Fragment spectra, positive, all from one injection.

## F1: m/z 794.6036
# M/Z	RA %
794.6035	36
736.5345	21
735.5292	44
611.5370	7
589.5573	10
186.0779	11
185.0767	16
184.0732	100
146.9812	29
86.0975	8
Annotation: Best ion formula, uncertain: C46H85NO7P+. This scan alone may not settle the call. Eluted at 10.3 min.

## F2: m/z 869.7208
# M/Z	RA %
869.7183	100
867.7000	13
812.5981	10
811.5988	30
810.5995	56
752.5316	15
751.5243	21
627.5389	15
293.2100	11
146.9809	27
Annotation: Best ion formula, uncertain: C53H98NaO7+. The call may need more than this one scan. Eluted at 10.7 min.

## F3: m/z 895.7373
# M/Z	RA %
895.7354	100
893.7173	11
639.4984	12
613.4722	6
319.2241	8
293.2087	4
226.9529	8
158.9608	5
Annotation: Best ion formula, uncertain: C55H100NaO7+. This scan alone may not settle the call. Eluted at 12.0 min.

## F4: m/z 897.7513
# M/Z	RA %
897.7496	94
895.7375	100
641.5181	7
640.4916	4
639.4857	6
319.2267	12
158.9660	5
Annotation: Best ion formula, uncertain: C55H102NaO7+. Eluted at 12.4 min.

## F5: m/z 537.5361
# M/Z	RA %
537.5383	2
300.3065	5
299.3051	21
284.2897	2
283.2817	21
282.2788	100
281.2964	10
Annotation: [M+H]+ of C34H68N2O2; a weak lead is N-[2-(hexadecanoylamino)ethyl]hexadecanamide, CCCCCCCCCCCCCCCC(=O)NCCNC(=O)CCCCCCCCCCCCCCC or something close to it. Class: Fatty Acyls. (p = 0.68). Eluted at 11.9 min.
Annotated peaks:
  537.5383 C34H69N2O2+ (precursor)
  299.3051 C18H39N2O+
  282.2788 C18H36NO+
  281.2964 C18H37N2+
Possible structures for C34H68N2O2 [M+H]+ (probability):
  N-[2-(hexadecanoylamino)ethyl]hexadecanamide, CCCCCCCCCCCCCCCC(=O)NCCNC(=O)CCCCCCCCCCCCCCC (68%)
  none of these (32%)

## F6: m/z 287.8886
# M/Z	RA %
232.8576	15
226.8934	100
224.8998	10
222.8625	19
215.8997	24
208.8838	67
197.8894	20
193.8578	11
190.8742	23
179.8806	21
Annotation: Likely inorganic or metal-containing ion. (p = 0.80). Eluted at 13.3 min.

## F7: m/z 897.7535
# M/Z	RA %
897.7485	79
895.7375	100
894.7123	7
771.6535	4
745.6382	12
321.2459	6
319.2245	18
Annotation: Best ion formula, uncertain: C55H102NaO7+. Eluted at 12.7 min.

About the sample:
Source given for the study: food metagenome
Mass spectrometer: maXis
Run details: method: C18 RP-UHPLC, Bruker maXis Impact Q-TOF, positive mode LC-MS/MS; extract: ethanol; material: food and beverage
Dataset: Global Foodomics dataset 3500
